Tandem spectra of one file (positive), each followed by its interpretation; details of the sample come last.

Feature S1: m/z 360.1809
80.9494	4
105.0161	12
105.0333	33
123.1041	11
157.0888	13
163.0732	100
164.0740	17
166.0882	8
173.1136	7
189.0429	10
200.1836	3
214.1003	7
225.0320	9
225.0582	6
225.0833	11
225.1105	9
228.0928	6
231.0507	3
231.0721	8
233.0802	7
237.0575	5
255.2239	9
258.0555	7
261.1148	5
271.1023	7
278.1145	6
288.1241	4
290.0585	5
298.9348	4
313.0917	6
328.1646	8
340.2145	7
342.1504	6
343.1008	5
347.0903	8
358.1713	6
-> Ion formula C20H26NO5+; adduct and structure open. A better scan would help confirm this. Much of the strong signal is not assigned to this ion. Retention time: 1.0 min.

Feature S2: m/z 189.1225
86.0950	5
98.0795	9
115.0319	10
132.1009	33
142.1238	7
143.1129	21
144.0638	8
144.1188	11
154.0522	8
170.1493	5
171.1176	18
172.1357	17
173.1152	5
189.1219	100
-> Likely formula C8H16N2O3 ([M+H]+, ion C8H17N2O3+). Retention time: 0.8 min.

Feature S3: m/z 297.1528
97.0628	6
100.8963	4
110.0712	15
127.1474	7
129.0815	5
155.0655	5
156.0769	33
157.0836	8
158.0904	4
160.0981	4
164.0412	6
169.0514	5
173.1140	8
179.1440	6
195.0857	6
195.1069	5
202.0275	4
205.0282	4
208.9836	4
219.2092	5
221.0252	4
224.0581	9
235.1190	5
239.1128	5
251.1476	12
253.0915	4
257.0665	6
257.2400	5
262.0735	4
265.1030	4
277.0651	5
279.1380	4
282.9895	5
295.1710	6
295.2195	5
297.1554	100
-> Mass differences fit CH2O2 to 251.1476. Low-mass fragments fit 127.1474 C9H19+. Retention time: 1.0 min.

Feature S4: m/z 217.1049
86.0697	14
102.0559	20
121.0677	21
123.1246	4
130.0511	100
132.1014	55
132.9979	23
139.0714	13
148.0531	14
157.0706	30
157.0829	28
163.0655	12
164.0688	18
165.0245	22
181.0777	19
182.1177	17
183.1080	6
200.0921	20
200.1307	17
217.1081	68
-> Mass differences fit C2H4O2 to 157.0829. Low-mass fragments fit 86.0697 C3H8N3+. Retention time: 1.0 min.

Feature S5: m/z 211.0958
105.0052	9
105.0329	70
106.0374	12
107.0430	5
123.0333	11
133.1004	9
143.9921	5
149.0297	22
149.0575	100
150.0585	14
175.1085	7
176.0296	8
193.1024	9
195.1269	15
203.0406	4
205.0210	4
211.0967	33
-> Ion formula C11H15O4+; adduct and structure open. A better scan would help confirm this. Much of the strong signal is not assigned to this ion. Retention time: 0.9 min.

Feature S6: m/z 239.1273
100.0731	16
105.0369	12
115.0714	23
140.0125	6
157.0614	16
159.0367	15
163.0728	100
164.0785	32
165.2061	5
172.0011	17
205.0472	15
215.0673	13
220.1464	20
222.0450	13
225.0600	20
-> Ion formula C13H19O4+; adduct and structure open. A better scan would help confirm this. Much of the strong signal is not assigned to this ion. Retention time: 1.0 min.

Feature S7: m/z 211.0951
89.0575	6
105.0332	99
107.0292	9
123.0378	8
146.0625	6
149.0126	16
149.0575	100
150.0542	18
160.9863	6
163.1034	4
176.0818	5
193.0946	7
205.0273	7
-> Ion formula C11H15O4+; adduct and structure open. A better scan would help confirm this. Retention time: 0.9 min.

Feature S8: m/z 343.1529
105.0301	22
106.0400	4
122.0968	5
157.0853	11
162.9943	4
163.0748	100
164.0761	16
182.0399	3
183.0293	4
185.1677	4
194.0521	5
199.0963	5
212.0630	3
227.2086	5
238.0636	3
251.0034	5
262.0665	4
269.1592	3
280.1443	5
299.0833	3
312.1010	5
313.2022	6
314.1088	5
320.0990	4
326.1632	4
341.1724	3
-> [M+H]+ of C20H22O5, probably Di(propylene glycol) dibenzoate, CC(COCC(C)OC(=O)c1ccccc1)OC(=O)c1ccccc1. A better scan would help confirm this. Retention time: 0.9 min.
Peak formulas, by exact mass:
- 157.0853 = C8H13O3+
- 163.0748 = C10H11O2+ (*CC(C)OC(=O)c1ccccc1)
- 183.0293 = C8H7O5+
- 199.0963 = C10H15O4+
Candidates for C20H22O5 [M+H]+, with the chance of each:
- Di(propylene glycol) dibenzoate, CC(COCC(C)OC(=O)c1ccccc1)OC(=O)c1ccccc1 (79%)
- 2-(2-benzoyloxypropoxy)propyl benzoate, CC(COC(=O)c1ccccc1)OCC(C)OC(=O)c1ccccc1 (4%)
- other (17%)

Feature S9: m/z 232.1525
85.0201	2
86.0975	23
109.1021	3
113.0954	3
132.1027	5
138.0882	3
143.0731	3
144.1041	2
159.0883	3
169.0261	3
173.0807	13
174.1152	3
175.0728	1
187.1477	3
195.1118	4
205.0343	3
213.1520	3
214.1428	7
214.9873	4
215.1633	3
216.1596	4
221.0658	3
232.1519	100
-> Ion formula C11H22NO4+; adduct and structure open. A better scan would help confirm this. Retention time: 1.0 min.
Peak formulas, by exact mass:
- 86.0975 = C5H12N+
- 109.1021 = C8H13+
- 113.0954 = C7H13O+
- 132.1027 = C6H14NO2+
- 173.0807 = C8H13O4+ loss of C3H9N
- 214.1428 = C11H20NO3+ loss of H2O
- 232.1519 = C11H22NO4+ precursor

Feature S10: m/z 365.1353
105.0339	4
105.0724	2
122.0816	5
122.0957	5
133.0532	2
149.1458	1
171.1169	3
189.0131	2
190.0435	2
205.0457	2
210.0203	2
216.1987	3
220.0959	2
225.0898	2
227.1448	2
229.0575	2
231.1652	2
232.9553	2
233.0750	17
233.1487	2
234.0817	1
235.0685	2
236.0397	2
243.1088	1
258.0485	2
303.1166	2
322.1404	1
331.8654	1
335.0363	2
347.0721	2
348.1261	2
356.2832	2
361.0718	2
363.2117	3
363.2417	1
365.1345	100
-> Tentative composition C20H22NaO5+. Another ion of the same compound would help confirm this. Retention time: 0.9 min.

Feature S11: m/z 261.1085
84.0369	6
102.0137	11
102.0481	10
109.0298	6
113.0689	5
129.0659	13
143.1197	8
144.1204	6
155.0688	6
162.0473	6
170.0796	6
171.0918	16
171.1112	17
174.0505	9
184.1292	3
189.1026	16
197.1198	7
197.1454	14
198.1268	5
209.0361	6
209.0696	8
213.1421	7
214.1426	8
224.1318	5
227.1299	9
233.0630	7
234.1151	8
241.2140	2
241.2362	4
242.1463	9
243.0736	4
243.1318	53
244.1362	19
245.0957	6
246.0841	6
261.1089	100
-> Mass differences fit C5H8O4 to 129.0659. Low-mass fragments fit 143.1197 C7H15N2O+. Retention time: 0.9 min.

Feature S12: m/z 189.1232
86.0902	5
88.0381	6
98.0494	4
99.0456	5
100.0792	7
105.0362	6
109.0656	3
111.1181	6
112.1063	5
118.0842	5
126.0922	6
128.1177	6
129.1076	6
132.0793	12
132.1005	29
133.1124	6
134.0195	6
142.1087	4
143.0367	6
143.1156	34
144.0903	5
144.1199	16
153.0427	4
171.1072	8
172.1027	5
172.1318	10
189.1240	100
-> Likely formula C8H16N2O3 ([M+H]+, ion C8H17N2O3+). Retention time: 0.8 min.

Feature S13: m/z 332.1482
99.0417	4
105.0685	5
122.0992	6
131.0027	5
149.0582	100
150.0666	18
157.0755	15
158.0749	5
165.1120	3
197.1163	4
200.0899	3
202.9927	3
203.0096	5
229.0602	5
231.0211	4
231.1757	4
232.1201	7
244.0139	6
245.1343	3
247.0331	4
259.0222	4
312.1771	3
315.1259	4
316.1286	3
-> Tentative composition C18H22NO5+. Retention time: 0.9 min.
Peak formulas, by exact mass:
- 105.0685 = C8H9+
- 149.0582 = C9H9O2+
- 232.1201 = C10H18NO5+

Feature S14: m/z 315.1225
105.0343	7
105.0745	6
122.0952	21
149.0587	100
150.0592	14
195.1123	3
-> [M+H]+ of C18H18O5, probably Diethylene glycol dibenzoate, O=C(OCCOCCOC(=O)c1ccccc1)c1ccccc1. A better scan would help confirm this. Retention time: 0.8 min.
Peak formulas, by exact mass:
- 105.0343 = C7H5O+ benzoyl
- 149.0587 = C9H9O2+ (*CCOC(=O)c1ccccc1)
Candidates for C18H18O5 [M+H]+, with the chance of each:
- Diethylene glycol dibenzoate, O=C(OCCOCCOC(=O)c1ccccc1)c1ccccc1 (87%)
- other (13%)

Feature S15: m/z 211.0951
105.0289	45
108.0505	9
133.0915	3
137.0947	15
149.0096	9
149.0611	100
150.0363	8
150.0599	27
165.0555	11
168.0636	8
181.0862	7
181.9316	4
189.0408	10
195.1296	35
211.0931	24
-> [M+H]+ of C11H14O4, probably 2-(2-Hydroxyethoxy)ethyl benzoate, O=C(OCCOCCO)c1ccccc1. Class: Benzene and substituted derivatives. A better scan would help confirm this. Retention time: 0.9 min.
Peak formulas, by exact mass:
- 137.0947 = C9H13O+ loss of C2H2O3
- 149.0611 = C9H9O2+ (*CCOC(=O)c1ccccc1)
- 165.0555 = C9H9O3+ loss of C2H6O
- 181.0862 = C10H13O3+ loss of CH2O
Candidates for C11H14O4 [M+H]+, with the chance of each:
- 2-(2-Hydroxyethoxy)ethyl benzoate, O=C(OCCOCCO)c1ccccc1 (74%)
- other (26%)

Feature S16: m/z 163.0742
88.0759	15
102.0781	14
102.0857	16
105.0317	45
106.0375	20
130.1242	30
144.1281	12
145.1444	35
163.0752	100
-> Ion formula C10H11O2+; adduct and structure open. A better scan would help confirm this. Retention time: 1.0 min.

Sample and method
Organism or sample type: Homo sapiens
Mass spectrometer: maXis
Preparation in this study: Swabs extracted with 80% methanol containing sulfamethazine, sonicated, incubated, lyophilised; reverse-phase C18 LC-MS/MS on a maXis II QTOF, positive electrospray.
Run details: treatment: decomposition of donor body outdoors; method: reverse phase C18, positive ESI, maXis II; clinical group: deceased; extract: 80% methanol; material: skin swab
Project: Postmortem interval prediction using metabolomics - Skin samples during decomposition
